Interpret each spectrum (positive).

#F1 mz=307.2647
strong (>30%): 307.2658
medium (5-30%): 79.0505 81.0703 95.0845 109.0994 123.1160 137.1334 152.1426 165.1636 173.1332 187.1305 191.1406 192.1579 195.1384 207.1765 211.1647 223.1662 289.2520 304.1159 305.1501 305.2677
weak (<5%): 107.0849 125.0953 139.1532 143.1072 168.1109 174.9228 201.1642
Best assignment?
Ion formula C20H35O2+; adduct and structure open. RT 592 s.

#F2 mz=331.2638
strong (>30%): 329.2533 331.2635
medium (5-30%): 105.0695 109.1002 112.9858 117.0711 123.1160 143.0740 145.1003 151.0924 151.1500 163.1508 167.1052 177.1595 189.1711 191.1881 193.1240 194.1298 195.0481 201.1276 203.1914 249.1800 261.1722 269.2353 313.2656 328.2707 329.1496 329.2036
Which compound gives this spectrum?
Best ion formula, uncertain: C22H35O2+. RT 594 s.

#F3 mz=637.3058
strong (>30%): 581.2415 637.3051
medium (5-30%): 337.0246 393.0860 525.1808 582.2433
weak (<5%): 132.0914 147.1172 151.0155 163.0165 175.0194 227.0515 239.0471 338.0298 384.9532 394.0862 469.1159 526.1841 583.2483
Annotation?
Best ion formula, uncertain: C33H51O8P2+. RT 596 s.
Assigned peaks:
  147.1172 C11H15+
  163.0165 C5H8O4P+
  239.0471 C11H12O4P+
  337.0246 C11H15O8P2+
  393.0860 C15H23O8P2+
  525.1808 C25H35O8P2+
  581.2415 C29H43O8P2+
  637.3051 precursor
Ranked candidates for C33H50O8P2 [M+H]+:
  CC(C)(C)c1ccc(OP2(=O)OCC3(CO2)COP(=O)(Oc2ccc(C(C)(C)C)cc2C(C)(C)C)OC3)c(C(C)(C)C)c1 0.28
  not listed 0.72

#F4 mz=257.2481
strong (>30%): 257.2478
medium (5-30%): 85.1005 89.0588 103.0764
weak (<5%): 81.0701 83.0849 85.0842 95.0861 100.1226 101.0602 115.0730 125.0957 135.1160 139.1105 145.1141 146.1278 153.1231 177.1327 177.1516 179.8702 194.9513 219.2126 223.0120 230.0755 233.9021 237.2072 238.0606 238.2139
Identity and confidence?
C16H33O2+; most likely C16H32O2 as [M+H]+. No structure assigned. RT 602 s.

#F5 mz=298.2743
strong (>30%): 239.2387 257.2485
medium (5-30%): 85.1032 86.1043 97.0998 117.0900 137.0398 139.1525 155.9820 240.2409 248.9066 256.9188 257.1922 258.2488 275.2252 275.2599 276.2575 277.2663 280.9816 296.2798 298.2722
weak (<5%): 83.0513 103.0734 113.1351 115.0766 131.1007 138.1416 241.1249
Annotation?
Ion formula C18H36NO2+; adduct and structure open. This scan alone may not settle the call. RT 603 s.
Assigned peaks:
  115.0766 C6H11O2+
  239.2387 C16H31O+
  257.2485 C16H33O2+
  298.2722 precursor

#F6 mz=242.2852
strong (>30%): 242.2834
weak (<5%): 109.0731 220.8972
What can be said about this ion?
Best ion formula, uncertain: C16H36N+. This scan alone may not settle the call. RT 610 s.

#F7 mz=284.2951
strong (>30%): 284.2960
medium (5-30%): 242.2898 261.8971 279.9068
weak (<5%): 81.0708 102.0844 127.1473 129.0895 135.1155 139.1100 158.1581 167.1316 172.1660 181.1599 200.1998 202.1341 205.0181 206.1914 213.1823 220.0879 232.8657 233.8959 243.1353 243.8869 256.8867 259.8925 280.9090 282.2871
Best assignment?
Best ion formula, uncertain: C18H38NO+. RT 610 s.

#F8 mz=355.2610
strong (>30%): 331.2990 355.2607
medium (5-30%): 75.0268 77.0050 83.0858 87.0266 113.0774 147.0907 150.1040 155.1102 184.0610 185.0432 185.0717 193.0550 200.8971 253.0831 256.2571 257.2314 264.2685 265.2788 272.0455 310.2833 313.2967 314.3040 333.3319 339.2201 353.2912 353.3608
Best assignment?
Ion formula C22H36NaO2+; adduct and structure open. This ion alone may not settle the call. RT 612 s.

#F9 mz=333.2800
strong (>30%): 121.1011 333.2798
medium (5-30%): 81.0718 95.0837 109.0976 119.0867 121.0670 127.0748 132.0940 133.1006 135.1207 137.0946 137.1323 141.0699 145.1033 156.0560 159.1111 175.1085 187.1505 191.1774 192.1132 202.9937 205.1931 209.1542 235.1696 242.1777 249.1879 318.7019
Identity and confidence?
Ion formula C22H37O2+; adduct and structure open. RT 613 s.

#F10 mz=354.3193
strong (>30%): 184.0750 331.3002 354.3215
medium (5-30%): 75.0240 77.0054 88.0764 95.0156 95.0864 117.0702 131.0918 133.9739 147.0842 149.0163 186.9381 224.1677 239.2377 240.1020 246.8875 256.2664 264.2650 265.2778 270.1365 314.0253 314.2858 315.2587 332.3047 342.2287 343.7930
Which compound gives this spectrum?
Low-mass fragments fit 117.0702 C9H9+, 95.0864 C7H11+, 88.0764 C4H10NO+. RT 623 s.

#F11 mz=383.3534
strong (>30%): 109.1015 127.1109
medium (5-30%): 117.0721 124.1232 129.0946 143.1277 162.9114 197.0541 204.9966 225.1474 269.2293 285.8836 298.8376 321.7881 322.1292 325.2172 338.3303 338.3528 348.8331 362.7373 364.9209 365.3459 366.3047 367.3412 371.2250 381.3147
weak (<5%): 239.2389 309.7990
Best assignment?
Best ion formula, uncertain: C24H47O3+. RT 626 s.

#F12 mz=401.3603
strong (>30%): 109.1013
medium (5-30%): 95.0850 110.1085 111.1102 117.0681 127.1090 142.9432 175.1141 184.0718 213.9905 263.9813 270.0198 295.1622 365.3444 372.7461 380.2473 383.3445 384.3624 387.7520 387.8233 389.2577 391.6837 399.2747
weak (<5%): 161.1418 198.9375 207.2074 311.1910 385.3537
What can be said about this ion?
Low-mass fragments fit 109.1013 C8H13+, 95.0850 C7H11+. RT 626 s.

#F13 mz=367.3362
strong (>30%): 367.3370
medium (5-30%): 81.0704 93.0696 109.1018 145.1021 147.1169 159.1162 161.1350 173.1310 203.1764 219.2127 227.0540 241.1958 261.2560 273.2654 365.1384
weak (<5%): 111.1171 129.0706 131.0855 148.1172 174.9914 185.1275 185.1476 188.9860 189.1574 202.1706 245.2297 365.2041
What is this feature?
Best ion formula, uncertain: C27H43+. RT 629 s.

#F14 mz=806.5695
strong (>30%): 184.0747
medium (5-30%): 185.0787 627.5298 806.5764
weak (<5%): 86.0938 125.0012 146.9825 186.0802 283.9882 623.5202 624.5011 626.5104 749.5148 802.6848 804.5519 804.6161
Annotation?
C46H81NO8P+; most likely C46H80NO8P as [M+H]+. No structure assigned. This scan alone may not settle the call. RT 630 s.
Assigned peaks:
  184.0747 C5H15NO4P+
  806.5764 precursor

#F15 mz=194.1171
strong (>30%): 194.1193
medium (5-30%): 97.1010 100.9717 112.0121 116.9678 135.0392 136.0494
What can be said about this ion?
Best ion formula, uncertain: C11H16NO2+. This scan alone may not settle the call. RT 630 s.

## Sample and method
Species: Mus musculus
MS platform: Bruker impact HD (Q-TOF)
Preparation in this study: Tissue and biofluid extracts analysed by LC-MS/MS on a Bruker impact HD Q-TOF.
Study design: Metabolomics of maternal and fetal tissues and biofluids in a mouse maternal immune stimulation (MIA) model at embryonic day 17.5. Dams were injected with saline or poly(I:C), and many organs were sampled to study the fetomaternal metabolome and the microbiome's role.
Time: embryonic day 17.5
Material: fetal intestine
Treatment: poly(I:C) (maternal immune stimulation)
Dataset: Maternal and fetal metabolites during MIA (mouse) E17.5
Tags: Microbiome, pregnancy, fetomaternal
